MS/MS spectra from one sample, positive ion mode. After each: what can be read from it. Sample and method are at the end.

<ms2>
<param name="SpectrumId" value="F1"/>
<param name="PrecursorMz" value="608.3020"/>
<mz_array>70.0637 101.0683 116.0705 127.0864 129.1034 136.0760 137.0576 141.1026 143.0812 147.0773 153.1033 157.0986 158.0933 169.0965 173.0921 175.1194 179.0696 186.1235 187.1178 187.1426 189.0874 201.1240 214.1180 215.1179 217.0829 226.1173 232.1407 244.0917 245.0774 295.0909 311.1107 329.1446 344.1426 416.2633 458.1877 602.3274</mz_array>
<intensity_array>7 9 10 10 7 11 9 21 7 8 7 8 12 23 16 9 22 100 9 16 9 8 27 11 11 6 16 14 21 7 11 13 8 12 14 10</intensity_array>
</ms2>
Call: Low-mass fragments fit 116.0705 C5H10NO2+, 70.0637 C4H8N+. Eluted at 171 s.

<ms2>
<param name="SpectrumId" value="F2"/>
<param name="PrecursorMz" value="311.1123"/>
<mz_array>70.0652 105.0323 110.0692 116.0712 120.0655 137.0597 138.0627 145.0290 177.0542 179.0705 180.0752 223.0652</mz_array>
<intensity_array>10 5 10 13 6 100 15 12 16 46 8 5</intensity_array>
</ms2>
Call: Mass differences fit C5H8O4 to 179.0705. Low-mass fragments fit 120.0655 C4H10NO3+, 116.0712 C5H10NO2+, 70.0652 C4H8N+. Eluted at 172 s.

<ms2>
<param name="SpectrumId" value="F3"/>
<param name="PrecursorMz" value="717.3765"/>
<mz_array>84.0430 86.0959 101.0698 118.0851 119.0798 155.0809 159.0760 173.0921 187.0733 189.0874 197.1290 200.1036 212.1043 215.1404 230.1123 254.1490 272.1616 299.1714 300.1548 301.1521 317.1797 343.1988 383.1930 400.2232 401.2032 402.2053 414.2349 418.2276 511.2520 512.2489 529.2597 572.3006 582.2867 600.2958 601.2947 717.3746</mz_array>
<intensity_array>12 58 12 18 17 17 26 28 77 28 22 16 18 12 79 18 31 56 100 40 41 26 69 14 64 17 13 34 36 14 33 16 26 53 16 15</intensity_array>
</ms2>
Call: Assigned ions: 173.0921 C7H13N2O3+, 159.0760 C6H11N2O3+, 86.0959 C5H12N+. Likely formula C30H52N8O12 ([M+H]+, ion C30H53N8O12+). Likely class: Carboxylic acids and derivatives. (p = 0.88). Eluted at 181 s.

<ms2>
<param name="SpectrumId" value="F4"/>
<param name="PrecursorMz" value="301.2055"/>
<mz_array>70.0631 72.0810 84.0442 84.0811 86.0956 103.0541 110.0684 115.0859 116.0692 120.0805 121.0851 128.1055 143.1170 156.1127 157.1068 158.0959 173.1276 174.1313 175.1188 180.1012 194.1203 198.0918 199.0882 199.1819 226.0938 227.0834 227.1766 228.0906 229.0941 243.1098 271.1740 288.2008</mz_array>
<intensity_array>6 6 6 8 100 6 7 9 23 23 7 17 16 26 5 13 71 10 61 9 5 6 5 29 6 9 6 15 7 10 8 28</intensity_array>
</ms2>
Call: Low-mass fragments fit 115.0859 C5H11N2O+, 86.0956 C5H12N+, 84.0811 C5H10N+, 72.0810 C4H10N+. Often a marker: 86.0956 (leucine or isoleucine immonium); isomers are possible. Eluted at 182 s.

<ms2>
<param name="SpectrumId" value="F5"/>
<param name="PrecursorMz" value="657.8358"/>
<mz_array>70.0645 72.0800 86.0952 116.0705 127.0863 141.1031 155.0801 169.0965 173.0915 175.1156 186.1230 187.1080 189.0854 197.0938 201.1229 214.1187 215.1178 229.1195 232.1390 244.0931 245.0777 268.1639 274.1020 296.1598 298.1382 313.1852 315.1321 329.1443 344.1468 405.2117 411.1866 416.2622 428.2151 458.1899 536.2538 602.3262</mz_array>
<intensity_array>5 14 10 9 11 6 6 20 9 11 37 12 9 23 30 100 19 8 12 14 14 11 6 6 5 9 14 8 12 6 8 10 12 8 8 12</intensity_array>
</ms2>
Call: Low-mass fragments fit 116.0705 C5H10NO2+, 86.0952 C5H12N+, 72.0800 C4H10N+, 70.0645 C4H8N+. Eluted at 186 s.

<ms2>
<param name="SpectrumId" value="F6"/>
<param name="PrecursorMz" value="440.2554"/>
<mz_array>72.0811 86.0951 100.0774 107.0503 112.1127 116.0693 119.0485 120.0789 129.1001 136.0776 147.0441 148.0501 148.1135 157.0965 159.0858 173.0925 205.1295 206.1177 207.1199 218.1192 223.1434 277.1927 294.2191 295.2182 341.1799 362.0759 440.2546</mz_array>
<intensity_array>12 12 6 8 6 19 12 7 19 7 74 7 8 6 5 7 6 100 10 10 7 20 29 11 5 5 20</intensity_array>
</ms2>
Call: Likely formula C25H33N3O4 ([M+H]+, ion C25H34N3O4+). Likely class: Cinnamic acids and derivatives. A better scan would help confirm this. (p = 0.92). Eluted at 189 s.
Candidates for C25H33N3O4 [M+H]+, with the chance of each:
  NCCCCN(CCCNC(=O)CCc1ccc(O)cc1)C(=O)C=Cc1ccc(O)cc1 (in silico) 0.12
  O=C(C=Cc1ccc(O)cc1)NCCCCNCCCNC(=O)CCc1ccc(O)cc1 (in silico) 0.08
  other 0.80

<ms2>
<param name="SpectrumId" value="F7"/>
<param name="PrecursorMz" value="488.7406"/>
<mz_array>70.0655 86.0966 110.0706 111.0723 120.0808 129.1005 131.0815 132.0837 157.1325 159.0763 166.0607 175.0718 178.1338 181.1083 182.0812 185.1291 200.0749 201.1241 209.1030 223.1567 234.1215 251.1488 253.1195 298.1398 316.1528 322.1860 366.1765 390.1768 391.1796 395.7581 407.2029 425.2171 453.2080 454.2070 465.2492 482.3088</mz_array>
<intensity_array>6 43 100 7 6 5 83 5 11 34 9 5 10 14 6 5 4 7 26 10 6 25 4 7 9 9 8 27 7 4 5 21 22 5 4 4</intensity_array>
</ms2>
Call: Low-mass fragments fit 86.0966 C5H12N+, 70.0655 C4H8N+. Often a marker: 86.0966 (leucine or isoleucine immonium); isomers are possible. Eluted at 191 s.

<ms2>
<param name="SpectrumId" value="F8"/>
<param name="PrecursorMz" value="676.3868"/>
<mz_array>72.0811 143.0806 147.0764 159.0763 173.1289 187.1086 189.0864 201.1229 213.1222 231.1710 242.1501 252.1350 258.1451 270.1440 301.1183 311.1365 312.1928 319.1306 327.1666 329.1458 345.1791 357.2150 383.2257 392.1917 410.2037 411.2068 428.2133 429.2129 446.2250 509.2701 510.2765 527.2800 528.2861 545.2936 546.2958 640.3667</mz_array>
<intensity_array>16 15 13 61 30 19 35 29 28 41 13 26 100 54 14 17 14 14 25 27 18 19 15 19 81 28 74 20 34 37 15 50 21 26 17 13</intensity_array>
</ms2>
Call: Mass differences fit 2 H2O to 640.3667. Assigned ions: 252.1350 C12H18N3O3+, 231.1710 C11H23N2O3+, 201.1229 C9H17N2O3+, 187.1086 C8H15N2O3+, 173.1289 C8H17N2O2+, 159.0763 C6H11N2O3+. Tentative composition C29H54N7O11+. (p = 0.69). Eluted at 192 s.

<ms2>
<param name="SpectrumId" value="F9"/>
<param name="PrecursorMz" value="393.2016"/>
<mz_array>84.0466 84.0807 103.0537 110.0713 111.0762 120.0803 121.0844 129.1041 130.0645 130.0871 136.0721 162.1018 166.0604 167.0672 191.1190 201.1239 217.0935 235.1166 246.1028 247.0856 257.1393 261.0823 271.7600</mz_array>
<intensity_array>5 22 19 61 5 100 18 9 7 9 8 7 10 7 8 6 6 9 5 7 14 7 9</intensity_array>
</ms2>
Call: Low-mass fragments fit 129.1041 C6H13N2O+, 84.0807 C5H10N+. Often a marker: 84.0807 (lysine or pipecolate immonium); isomers are possible. Ranked ion formulas (unconfirmed): C20H29N2O6+, score 0.09. Eluted at 194 s.

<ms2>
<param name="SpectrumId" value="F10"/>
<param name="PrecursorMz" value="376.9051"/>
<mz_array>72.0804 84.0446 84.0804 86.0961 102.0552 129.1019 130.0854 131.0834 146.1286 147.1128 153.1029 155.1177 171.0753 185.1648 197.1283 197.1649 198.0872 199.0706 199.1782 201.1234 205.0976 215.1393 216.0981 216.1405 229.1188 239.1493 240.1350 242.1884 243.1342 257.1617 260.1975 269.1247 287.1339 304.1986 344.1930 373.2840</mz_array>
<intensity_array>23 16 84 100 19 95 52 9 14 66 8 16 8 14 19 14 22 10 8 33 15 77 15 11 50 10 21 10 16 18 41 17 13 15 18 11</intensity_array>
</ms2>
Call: Low-mass fragments fit 146.1286 C6H16N3O+, 102.0552 C4H8NO2+, 86.0961 C5H12N+, 84.0804 C5H10N+, 72.0804 C4H10N+. Often a marker: 86.0961 (leucine or isoleucine immonium), 84.0804 (lysine or pipecolate immonium); isomers are possible. Eluted at 201 s.

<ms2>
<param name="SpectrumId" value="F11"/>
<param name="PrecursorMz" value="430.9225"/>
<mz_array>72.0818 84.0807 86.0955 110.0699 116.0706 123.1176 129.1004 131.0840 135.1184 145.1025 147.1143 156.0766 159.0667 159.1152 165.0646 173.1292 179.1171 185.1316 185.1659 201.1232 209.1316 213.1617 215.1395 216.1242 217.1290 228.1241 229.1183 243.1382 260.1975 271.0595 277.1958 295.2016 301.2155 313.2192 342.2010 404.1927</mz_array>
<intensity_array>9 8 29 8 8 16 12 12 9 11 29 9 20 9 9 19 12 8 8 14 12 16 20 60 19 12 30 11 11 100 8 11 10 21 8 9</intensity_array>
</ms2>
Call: Low-mass fragments fit 135.1184 C10H15+, 123.1176 C9H15+, 86.0955 C5H12N+, 84.0807 C5H10N+, 72.0818 C4H10N+. Often a marker: 86.0955 (leucine or isoleucine immonium); isomers are possible. Eluted at 201 s.

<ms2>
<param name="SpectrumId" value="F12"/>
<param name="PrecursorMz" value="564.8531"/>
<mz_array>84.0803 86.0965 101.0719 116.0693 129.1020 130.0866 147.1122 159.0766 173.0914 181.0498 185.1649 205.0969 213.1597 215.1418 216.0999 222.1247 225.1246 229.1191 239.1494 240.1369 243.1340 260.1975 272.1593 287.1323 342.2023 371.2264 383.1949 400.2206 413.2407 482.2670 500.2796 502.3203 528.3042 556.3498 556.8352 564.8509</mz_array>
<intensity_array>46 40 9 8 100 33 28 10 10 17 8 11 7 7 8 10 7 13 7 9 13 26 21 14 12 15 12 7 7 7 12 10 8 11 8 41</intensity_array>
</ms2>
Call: Low-mass fragments fit 116.0693 C5H10NO2+, 101.0719 C4H9N2O+, 86.0965 C5H12N+, 84.0803 C5H10N+. Often a marker: 86.0965 (leucine or isoleucine immonium), 84.0803 (lysine or pipecolate immonium); isomers are possible. Eluted at 202 s.

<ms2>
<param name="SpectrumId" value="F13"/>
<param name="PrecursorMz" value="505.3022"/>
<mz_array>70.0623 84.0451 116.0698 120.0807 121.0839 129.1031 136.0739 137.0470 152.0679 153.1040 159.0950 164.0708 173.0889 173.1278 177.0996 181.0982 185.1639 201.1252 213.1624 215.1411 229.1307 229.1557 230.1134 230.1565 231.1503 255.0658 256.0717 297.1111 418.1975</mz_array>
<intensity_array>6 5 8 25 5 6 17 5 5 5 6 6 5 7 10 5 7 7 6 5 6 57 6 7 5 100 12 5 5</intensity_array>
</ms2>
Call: [M+H]+ of C26H40N4O6; a weak lead is CCC(C)C(NC(=O)C1CCCN1C(=O)C(NC(=O)C(N)Cc1ccc(O)cc1)C(C)CC)C(=O)O or something close to it. A better scan would help confirm this. (p = 0.52). Eluted at 204 s.
Candidates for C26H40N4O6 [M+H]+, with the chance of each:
  CCC(C)C(NC(=O)C1CCCN1C(=O)C(NC(=O)C(N)Cc1ccc(O)cc1)C(C)CC)C(=O)O 0.31
  CCC(C)C(NC(=O)C1CCCN1C(=O)C(CC(C)C)NC(=O)C(N)Cc1ccc(O)cc1)C(=O)O (in silico) 0.03
  other 0.66

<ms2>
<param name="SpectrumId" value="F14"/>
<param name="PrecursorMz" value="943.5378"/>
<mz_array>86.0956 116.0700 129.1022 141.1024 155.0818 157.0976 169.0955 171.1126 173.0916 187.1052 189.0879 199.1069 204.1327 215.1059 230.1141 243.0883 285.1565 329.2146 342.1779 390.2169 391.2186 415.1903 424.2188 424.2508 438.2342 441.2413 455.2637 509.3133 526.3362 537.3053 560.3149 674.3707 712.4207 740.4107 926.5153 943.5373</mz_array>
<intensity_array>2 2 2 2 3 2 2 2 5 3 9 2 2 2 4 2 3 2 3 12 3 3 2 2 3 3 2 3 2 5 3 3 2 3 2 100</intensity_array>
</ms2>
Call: Mass differences fit NH3 to 926.5153. Low-mass fragments fit 116.0700 C5H10NO2+, 86.0956 C5H12N+. Often a marker: 86.0956 (leucine or isoleucine immonium); isomers are possible. Eluted at 209 s.

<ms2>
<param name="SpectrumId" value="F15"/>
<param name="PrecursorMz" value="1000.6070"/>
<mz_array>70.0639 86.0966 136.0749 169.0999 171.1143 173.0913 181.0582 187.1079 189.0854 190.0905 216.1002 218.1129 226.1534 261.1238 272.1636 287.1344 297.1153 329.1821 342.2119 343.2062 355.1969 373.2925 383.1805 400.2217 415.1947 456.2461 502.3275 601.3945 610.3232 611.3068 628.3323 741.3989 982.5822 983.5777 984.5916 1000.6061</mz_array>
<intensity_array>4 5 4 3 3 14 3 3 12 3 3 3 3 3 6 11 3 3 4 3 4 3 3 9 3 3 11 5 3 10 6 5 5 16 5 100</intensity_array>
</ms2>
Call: Mass differences fit NH3 to 983.5777. Low-mass fragments fit 86.0966 C5H12N+, 70.0639 C4H8N+. Often a marker: 86.0966 (leucine or isoleucine immonium), 70.0639 (proline immonium); isomers are possible. Eluted at 218 s.

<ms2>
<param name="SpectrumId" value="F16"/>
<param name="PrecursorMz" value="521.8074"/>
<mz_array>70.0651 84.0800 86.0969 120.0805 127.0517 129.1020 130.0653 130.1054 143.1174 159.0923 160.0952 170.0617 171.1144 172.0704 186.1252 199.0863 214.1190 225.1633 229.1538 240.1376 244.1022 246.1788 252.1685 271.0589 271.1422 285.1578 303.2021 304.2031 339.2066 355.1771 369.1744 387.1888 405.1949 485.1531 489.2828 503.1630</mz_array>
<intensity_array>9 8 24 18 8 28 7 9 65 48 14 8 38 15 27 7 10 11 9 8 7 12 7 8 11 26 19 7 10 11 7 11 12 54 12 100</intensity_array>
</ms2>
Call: Low-mass fragments fit 86.0969 C5H12N+, 84.0800 C5H10N+, 70.0651 C4H8N+. Often a marker: 86.0969 (leucine or isoleucine immonium); isomers are possible. Eluted at 226 s.

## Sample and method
Species: Acinonyx jubatus
MS platform: maXis
Health: healthy
Material: feces
Project: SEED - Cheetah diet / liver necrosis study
